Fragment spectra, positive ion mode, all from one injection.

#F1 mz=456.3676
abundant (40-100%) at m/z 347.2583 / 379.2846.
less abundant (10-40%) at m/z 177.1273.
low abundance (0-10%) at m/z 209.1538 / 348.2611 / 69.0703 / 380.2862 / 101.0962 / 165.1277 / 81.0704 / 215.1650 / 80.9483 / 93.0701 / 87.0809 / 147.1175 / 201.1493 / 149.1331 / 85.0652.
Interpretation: Best ion formula, uncertain: C26H50NO5+. The call may need more than this one scan. Some main peaks are unassigned, so the spectrum may be mixed. Elutes at 304 s.

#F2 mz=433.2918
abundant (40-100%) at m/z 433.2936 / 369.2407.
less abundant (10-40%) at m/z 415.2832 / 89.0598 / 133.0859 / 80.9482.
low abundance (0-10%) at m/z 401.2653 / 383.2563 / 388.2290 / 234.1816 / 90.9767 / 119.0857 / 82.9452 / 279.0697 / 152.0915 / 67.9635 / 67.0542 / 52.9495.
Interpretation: Precursor loses H2O to 415.2832, CH4O to 401.2653. Likely formula C24H42O5 ([M+Na]+, ion C24H42NaO5+). Estimated probability 0.77. Elutes at 304 s.

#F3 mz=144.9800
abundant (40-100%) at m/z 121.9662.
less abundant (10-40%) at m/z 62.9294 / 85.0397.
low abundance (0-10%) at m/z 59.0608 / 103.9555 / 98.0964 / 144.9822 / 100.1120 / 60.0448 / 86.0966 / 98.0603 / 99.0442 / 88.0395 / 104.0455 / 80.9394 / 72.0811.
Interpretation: Reads as inorganic or metal-containing ion. A better scan would help confirm this. Estimated probability 0.78. Elutes at 307 s.

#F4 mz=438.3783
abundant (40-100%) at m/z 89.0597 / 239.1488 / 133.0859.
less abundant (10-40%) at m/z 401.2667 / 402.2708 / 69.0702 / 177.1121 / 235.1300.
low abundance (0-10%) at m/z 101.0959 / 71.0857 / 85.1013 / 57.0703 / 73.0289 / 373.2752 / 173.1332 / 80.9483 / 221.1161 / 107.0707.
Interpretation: Fragments: 239.1488 C10H23O6+, 101.0959 C6H13O+, 69.0702 C5H9+. Likely formula C23H48O6 ([M+NH4]+, ion C23H52NO6+). Class: Organooxygen compounds. Estimated probability 0.85. Elutes at 308 s.
Chance of each structure for C23H48O6 [M+NH4]+: 2-[2-[2-[2-(2-tridecoxyethoxy)ethoxy]ethoxy]ethoxy]ethanol, CCCCCCCCCCCCCOCCOCCOCCOCCOCCO (0.13) | CCCCCCCCCCCC(C)OCCOCCOCCOCCOCCO (in silico) (0.08) | CCCCCCCC(CCCCC)OCCOCCOCCOCCOCCO (0.03) | other (0.76)

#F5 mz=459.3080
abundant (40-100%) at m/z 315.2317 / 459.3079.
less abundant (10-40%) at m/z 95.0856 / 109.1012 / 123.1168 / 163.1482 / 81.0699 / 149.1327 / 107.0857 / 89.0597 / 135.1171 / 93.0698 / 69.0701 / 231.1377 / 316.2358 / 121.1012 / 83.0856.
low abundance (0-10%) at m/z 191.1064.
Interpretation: Likely formula C28H42O5 ([M+H]+, ion C28H43O5+). Class: Prenol lipids. Estimated probability 0.86. Elutes at 308 s.
Chance of each structure for C28H42O5 [M+H]+: Chaxine B, CC(C)C(C)C=CC(C)C1CCC2C(=CC(=O)OC3(C)CCC(O)CC3=O)C(=O)CCC21C (0.36) | CC(C)C(C)C=CC(C)C1CCC2C(=CC(=O)OC3CCC(C)(O)C(=O)C3)C(=O)CCC21C (0.13) | other (0.51)

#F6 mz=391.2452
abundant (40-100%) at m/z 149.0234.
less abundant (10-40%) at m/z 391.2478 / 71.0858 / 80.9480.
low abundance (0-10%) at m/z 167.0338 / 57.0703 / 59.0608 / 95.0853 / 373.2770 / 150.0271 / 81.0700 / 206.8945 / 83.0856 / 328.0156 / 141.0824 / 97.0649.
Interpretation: Best ion formula, uncertain: C23H35O5+. A better scan would help confirm this. Estimated probability 0.81. Elutes at 309 s.

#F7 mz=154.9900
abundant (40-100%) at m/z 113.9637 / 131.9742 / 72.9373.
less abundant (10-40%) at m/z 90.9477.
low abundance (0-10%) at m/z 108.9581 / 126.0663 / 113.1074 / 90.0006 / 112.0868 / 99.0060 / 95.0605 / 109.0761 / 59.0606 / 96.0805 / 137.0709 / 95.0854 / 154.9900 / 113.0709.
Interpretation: Probably not a sample metabolite as such: iron adduct ion, FeC4H7N2O+. Estimated probability 0.94. Elutes at 310 s.

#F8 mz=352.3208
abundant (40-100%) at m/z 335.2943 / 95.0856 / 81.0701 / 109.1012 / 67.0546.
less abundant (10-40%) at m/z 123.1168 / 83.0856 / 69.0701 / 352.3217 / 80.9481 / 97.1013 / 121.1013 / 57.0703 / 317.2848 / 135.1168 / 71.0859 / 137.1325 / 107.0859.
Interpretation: Precursor loses NH3 to 335.2943, H2O + NH3 to 317.2848. Assigned ions: 335.2943 C22H39O2+, 109.1012 C8H13+, 95.0856 C7H11+, 81.0701 C6H9+. Tentatively the lipid FA 22:3 (C22H38O2, [M+NH4]+). Estimated probability 0.53. Elutes at 310 s.

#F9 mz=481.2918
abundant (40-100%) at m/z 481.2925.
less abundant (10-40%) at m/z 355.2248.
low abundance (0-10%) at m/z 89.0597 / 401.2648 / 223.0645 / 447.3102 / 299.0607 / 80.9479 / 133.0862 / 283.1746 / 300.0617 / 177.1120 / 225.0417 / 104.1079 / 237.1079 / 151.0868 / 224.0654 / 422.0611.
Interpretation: Likely formula C28H42O5 ([M+Na]+, ion C28H42NaO5+). Class: Prenol lipids. A better scan would help confirm this. Estimated probability 0.78. Elutes at 310 s.
Chance of each structure for C28H42O5 [M+Na]+: Chaxine B, CC(C)C(C)C=CC(C)C1CCC2C(=CC(=O)OC3(C)CCC(O)CC3=O)C(=O)CCC21C (0.29) | CC(C)C(C)C=CC(C)C1CCC2C(=CC(=O)OC3CCC(C)(O)C(=O)C3)C(=O)CCC21C (0.04) | other (0.67)

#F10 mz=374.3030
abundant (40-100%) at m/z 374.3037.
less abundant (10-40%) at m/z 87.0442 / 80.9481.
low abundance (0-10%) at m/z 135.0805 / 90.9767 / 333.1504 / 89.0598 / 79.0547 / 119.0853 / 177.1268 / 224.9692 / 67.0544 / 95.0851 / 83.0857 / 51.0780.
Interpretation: Low-mass fragments fit 135.0805 C9H11O+, 119.0853 C9H11+, 89.0598 C4H9O2+, 87.0442 C4H7O2+, 79.0547 C6H7+. No formula scored well. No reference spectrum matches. Elutes at 311 s.

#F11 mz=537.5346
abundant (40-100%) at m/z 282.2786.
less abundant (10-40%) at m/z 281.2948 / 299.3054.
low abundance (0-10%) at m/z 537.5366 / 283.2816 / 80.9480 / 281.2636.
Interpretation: Tentatively N-[2-(hexadecanoylamino)ethyl]hexadecanamide, CCCCCCCCCCCCCCCC(=O)NCCNC(=O)CCCCCCCCCCCCCCC or a related isomer (C34H68N2O2, [M+H]+). Class: Fatty Acyls. Estimated probability 0.68. Elutes at 311 s.
Chance of each structure for C34H68N2O2 [M+H]+: N-[2-(hexadecanoylamino)ethyl]hexadecanamide, CCCCCCCCCCCCCCCC(=O)NCCNC(=O)CCCCCCCCCCCCCCC (0.68) | other (0.32)

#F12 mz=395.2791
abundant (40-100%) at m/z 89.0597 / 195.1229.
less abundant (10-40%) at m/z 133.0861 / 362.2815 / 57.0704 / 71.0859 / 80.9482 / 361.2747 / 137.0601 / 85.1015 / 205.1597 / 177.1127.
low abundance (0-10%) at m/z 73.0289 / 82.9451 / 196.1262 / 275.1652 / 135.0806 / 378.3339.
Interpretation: Likely formula C23H38O5 ([M+H]+, ion C23H39O5+). Estimated probability 0.80. Elutes at 312 s.

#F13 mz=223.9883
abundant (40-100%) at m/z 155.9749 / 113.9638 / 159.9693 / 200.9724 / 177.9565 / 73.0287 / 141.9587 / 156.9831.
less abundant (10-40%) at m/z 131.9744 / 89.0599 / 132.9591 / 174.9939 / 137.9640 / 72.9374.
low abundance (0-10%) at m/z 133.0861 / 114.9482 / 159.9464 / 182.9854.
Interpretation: Reads as inorganic or metal-containing ion. Estimated probability 0.80. Elutes at 312 s.

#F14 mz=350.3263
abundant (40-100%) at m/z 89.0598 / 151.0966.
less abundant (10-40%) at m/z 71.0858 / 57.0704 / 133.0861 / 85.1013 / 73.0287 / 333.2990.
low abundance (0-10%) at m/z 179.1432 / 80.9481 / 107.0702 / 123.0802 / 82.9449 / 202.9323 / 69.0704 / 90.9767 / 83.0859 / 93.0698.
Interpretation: Fragments: 333.2990 C19H41O4+, 151.0966 C6H15O4+, 85.1013 C6H13+, 73.0287 C3H5O2+, 71.0858 C5H11+, 57.0704 C4H9+. Tentatively 2-[2-(2-tridecoxyethoxy)ethoxy]ethanol, CCCCCCCCCCCCCOCCOCCOCCO or a related isomer (C19H40O4, [M+NH4]+). Class: Organooxygen compounds. Estimated probability 0.57. Elutes at 314 s.
Chance of each structure for C19H40O4 [M+NH4]+: 2-[2-(2-tridecoxyethoxy)ethoxy]ethanol, CCCCCCCCCCCCCOCCOCCOCCO (0.57) | 2-[2-[2-(11-methyldodecoxy)ethoxy]ethoxy]ethanol, CC(C)CCCCCCCCCCOCCOCCOCCO (0.07) | other (0.36)

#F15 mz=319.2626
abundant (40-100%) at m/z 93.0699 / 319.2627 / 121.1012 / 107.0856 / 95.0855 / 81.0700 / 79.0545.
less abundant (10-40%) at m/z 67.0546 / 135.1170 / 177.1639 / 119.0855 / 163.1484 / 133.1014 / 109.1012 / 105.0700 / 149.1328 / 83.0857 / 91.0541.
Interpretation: Fragments: 121.1012 C9H13+, 93.0699 C7H9+. Tentatively the lipid FA 20:3;O methyl ester (C21H36O3, [M+H-H2O]+). Estimated probability 0.74. Elutes at 314 s.

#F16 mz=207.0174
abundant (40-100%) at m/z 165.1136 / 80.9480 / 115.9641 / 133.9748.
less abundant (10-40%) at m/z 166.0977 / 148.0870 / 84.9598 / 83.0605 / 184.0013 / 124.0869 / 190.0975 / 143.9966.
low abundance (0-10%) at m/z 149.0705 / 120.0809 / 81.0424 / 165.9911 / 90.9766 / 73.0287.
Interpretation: Low-mass fragments fit 83.0605 C4H7N2+. No formula scored well. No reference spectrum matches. Elutes at 314 s.

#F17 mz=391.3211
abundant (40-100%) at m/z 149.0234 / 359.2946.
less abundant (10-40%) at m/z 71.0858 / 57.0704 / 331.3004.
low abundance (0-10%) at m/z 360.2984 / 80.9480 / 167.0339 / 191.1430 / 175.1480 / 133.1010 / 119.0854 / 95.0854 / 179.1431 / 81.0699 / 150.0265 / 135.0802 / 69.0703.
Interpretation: Precursor loses CH4O to 359.2946, C2H4O2 to 331.3004. Ion formula C25H43O3+; adduct and structure open. Estimated probability 0.93. Elutes at 315 s.

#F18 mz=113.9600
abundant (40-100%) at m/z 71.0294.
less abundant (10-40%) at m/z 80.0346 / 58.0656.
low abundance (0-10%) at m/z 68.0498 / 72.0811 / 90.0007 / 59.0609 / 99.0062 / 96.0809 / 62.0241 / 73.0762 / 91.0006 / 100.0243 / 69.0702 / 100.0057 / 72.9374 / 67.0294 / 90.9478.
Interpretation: No formula scored well. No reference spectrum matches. Elutes at 317 s.

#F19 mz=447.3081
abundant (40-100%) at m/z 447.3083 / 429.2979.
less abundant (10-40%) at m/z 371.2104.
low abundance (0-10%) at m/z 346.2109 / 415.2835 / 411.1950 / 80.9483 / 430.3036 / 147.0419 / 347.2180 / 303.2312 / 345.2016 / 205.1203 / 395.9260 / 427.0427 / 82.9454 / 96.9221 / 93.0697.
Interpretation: Precursor loses H2O to 429.2979, CH4O to 415.2835. Best ion formula, uncertain: C27H43O5+. A better scan would help confirm this. Estimated probability 0.84. Elutes at 317 s.
Chance of each structure for C27H42O5 [M+H]+: CC(C)CCCC(C)C1CCC2C(=CC(=O)OC3(C)CCC(O)CC3=O)C(=O)CCC21C (0.14) | other (0.86)

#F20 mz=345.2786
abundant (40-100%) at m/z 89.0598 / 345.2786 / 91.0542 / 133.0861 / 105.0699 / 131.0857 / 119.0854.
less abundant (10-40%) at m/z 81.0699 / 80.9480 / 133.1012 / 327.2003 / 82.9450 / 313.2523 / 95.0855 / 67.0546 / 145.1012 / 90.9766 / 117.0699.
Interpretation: Precursor loses CH4O to 313.2523. Assigned ions: 133.1012 C10H13+, 131.0857 C10H11+, 119.0854 C9H11+, 105.0699 C8H9+, 91.0542 C7H7+, 81.0699 C6H9+. Best ion formula, uncertain: C23H37O2+. Estimated probability 0.86. Elutes at 321 s.

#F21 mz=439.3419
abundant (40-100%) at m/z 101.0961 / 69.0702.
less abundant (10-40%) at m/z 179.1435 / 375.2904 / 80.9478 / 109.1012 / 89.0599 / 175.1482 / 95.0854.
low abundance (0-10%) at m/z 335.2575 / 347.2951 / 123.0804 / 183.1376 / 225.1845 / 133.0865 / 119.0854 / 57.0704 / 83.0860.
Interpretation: Best ion formula, uncertain: C26H47O5+. This ion alone may not settle the call. Estimated probability 0.65. Elutes at 322 s.

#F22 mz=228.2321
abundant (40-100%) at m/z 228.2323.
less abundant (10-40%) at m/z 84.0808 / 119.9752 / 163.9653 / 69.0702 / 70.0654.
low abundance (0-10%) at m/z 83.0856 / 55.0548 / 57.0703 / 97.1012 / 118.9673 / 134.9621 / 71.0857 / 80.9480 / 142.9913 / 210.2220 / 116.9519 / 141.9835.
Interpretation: Precursor loses H2O to 210.2220. Likely formula C14H29NO ([M+H]+, ion C14H30NO+). Estimated probability 0.89. Elutes at 322 s.

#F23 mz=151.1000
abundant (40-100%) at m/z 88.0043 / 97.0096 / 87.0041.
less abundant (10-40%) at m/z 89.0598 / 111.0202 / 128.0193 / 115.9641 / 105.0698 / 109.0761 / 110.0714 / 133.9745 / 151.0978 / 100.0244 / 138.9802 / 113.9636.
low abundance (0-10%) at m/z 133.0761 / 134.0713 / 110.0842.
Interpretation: Low-mass fragments fit 105.0698 C8H9+. No formula scored well. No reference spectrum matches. Elutes at 322 s.

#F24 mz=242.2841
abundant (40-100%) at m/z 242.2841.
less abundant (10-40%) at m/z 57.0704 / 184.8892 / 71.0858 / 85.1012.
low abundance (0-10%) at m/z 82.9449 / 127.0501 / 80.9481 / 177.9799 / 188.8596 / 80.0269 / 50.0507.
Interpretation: Ion formula C16H36N+; adduct and structure open. Class: Organonitrogen compounds. A better scan would help confirm this. Estimated probability 0.97. Elutes at 322 s.

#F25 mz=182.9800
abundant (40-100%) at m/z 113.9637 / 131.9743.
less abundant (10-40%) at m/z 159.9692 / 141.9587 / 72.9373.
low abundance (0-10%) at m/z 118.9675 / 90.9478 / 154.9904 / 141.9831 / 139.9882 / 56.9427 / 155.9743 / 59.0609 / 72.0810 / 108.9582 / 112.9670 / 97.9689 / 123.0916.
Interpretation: Reads as inorganic or metal-containing ion. Estimated probability 0.80. Elutes at 324 s.

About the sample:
Source given for the study: environmental samples
Instrument: Q Exactive
Preparation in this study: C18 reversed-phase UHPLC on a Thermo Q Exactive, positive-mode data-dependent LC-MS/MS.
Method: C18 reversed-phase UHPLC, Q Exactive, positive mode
Dataset: EMP 500 Metabolomics
Tags: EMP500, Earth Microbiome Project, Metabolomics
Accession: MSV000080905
